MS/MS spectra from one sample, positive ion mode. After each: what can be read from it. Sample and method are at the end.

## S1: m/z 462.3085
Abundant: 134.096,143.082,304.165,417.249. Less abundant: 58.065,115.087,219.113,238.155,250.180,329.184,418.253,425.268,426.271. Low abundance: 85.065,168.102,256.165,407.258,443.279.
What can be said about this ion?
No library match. Formula: undetermined. Low-mass fragments fit 143.082 C6H11N2O2+, 134.096 C9H12N+, 115.087 C5H11N2O+, 85.065 C5H9O+, 58.065 C3H8N+. tR 4.6 min.

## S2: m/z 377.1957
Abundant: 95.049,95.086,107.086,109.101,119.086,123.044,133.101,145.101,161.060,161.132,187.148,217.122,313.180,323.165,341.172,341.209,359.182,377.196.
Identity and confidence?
C21H29O6+; most likely C21H28O6 as [M+H]+. No structure assigned. tR 4.6 min.
Assigned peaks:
95.049 = C6H7O+
95.086 = C7H11+
107.086 = C8H11+
109.101 = C8H13+
119.086 = C9H11+
123.044 = C7H7O2+
133.101 = C10H13+
145.101 = C11H13+
161.060 = C10H9O2+
161.132 = C12H17+
187.148 = C14H19+
217.122 = C14H17O2+
313.180 = C20H25O3+ (loss of CH2O2 + H2O)
323.165 = C21H23O3+ (loss of 3 H2O)
377.196 = precursor

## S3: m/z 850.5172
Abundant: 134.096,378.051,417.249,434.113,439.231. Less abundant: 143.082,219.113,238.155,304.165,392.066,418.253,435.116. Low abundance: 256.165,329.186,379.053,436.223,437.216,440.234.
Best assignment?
C44H68N9O8+; most likely C22H32N4O4 as [2M+NH4]+. No structure assigned. Another ion of the same compound would help confirm this. tR 4.6 min.
Assigned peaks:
134.096 = C9H12N+
143.082 = C6H11N2O2+
219.113 = C12H15N2O2+
238.155 = C12H20N3O2+
256.165 = C12H22N3O3+
304.165 = C16H22N3O3+
329.186 = C19H25N2O3+
434.113 = C26H16N3O4+
436.223 = C25H30N3O4+
439.231 = C19H31N6O6+

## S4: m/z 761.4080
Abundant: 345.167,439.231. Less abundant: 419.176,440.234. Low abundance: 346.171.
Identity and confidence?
Tentatively CC1OC(OC2C(OC3CCC4(C)C(=CCC5C4CCC4(C)C5CC5OC6(CCC(CO)CO6)C(C)C54)C3)OC(CO)C(O)C2O)C(O)C(O)C1O or a related isomer (C39H62O13, [M+Na]+). Likely class: Steroids and steroid derivatives. Another ion of the same compound would help confirm this. tR 4.6 min.
Assigned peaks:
345.167 = C18H26NaO5+
419.176 = C15H31O13+

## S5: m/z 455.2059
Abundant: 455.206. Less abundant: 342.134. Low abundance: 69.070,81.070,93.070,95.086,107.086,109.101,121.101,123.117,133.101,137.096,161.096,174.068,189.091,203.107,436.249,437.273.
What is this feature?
C22H32KN4O4+; most likely C22H32N4O4 as [M+K]+. No structure assigned. Another ion of the same compound would help confirm this. tR 4.6 min.
Assigned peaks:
69.070 = C5H9+
81.070 = C6H9+
93.070 = C7H9+
95.086 = C7H11+
107.086 = C8H11+
109.101 = C8H13+
123.117 = C9H15+
133.101 = C10H13+
137.096 = C9H13O+
161.096 = C11H13O+
174.068 = C9H13KN+
189.091 = C12H13O2+
203.107 = C13H15O2+
342.134 = C17H23KN2O3+•
455.206 = precursor

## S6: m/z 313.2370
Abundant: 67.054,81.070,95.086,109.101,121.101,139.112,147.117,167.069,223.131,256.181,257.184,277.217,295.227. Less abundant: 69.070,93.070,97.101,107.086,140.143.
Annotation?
Composition C18H33O4+; not identified further. tR 4.6 min.
Assigned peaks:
67.054 = C5H7+
69.070 = C5H9+
81.070 = C6H9+
93.070 = C7H9+
95.086 = C7H11+
97.101 = C7H13+
107.086 = C8H11+
109.101 = C8H13+
139.112 = C9H15O+
147.117 = C11H15+
277.217 = C18H29O2+ (loss of 2 H2O)
295.227 = C18H31O3+ (loss of H2O)

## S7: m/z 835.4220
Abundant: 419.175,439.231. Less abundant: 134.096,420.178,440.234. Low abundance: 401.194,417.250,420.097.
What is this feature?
Ion formula probably C30H60N12NaO14+. Another ion of the same compound would help confirm this. tR 4.6 min.
Assigned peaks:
134.096 = C9H12N+

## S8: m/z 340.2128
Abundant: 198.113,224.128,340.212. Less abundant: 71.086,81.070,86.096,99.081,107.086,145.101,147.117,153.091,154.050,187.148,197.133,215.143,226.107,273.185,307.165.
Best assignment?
C18H30NO5+; most likely C18H29NO5 as [M+H]+. No structure assigned. tR 4.7 min.
Assigned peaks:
71.086 = C5H11+
81.070 = C6H9+
86.096 = C5H12N+
99.081 = C6H11O+
107.086 = C8H11+
145.101 = C11H13+
147.117 = C11H15+
153.091 = C9H13O2+
154.050 = C7H8NO3+
187.148 = C14H19+
197.133 = C15H17+
198.113 = C10H16NO3+
215.143 = C15H19O+
224.128 = C12H18NO3+
226.107 = C11H16NO4+
340.212 = precursor

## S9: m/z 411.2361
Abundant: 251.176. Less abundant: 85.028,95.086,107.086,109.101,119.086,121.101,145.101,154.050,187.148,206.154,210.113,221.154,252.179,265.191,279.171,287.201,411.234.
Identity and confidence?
Composition C22H35O7+; not identified further. This scan alone may not settle the call. tR 4.7 min.

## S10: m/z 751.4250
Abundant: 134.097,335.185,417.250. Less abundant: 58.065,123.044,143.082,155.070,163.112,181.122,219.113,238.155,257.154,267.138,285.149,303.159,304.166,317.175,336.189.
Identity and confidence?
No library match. Formula: undetermined. Low-mass fragments fit 163.112 C11H15O+, 155.070 C8H11O3+, 143.082 C6H11N2O2+, 134.097 C9H12N+, 123.044 C7H7O2+, 58.065 C3H8N+. tR 4.7 min.

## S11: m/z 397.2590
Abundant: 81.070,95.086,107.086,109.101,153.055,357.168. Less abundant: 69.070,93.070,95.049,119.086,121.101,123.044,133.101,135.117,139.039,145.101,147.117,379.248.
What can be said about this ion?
C22H37O6+; most likely C22H36O6 as [M+H]+. No structure assigned. Likely class: Prenol lipids. tR 4.7 min.
Chance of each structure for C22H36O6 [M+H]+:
COC1CC(O)C(=O)C(CC=C(C)CCC=C(C)CCC(O)C(C)(C)O)=C1O (in silico), p=0.18
not listed, p=0.82
Assigned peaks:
69.070 = C5H9+
81.070 = C6H9+
93.070 = C7H9+
95.049 = C6H7O+
95.086 = C7H11+
107.086 = C8H11+
109.101 = C8H13+
119.086 = C9H11+
123.044 = C7H7O2+
133.101 = C10H13+
135.117 = C10H15+
139.039 = C7H7O3+
145.101 = C11H13+
147.117 = C11H15+
153.055 = C8H9O3+
379.248 = C22H35O5+ (loss of H2O)

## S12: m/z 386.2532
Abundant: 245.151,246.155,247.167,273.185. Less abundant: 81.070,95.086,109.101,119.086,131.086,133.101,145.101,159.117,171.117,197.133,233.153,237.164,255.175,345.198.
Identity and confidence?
C20H36NO6+; most likely C20H32O6 as [M+NH4]+. No structure assigned. tR 4.7 min.
Assigned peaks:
81.070 = C6H9+
95.086 = C7H11+
109.101 = C8H13+
119.086 = C9H11+
131.086 = C10H11+
133.101 = C10H13+
145.101 = C11H13+
159.117 = C12H15+
171.117 = C13H15+
197.133 = C15H17+
237.164 = C18H21+
255.175 = C18H23O+
273.185 = C18H25O2+

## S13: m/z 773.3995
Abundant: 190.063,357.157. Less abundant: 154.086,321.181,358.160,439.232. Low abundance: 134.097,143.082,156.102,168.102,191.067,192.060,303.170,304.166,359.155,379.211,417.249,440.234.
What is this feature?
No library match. Formula: undetermined. Low-mass fragments fit 154.086 C8H12NO2+, 134.097 C9H12N+. tR 4.7 min.

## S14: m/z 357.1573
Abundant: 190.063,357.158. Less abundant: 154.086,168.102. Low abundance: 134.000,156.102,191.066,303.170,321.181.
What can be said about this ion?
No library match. Formula candidates: C16H26N2O5P+ 0.34. Low-mass fragments fit 156.102 C8H14NO2+, 154.086 C8H12NO2+. tR 4.7 min.

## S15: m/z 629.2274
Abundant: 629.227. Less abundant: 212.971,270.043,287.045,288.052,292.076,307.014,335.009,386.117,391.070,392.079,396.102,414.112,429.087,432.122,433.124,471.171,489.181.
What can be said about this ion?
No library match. Formula candidates: C38H33N2O7+ 0.35; C30H37N4O9S+ 0.20. tR 4.7 min.

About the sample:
Species: Alternaria
MS platform: Q Exactive
Preparation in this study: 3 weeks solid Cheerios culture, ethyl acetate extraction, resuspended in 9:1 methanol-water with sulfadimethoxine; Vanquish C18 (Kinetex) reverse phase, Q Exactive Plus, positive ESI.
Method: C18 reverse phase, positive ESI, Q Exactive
Time: 3 weeks
Extract: ethyl acetate
Material: fungal culture extract
Study: Chemical and Genetic Fungal Diversity
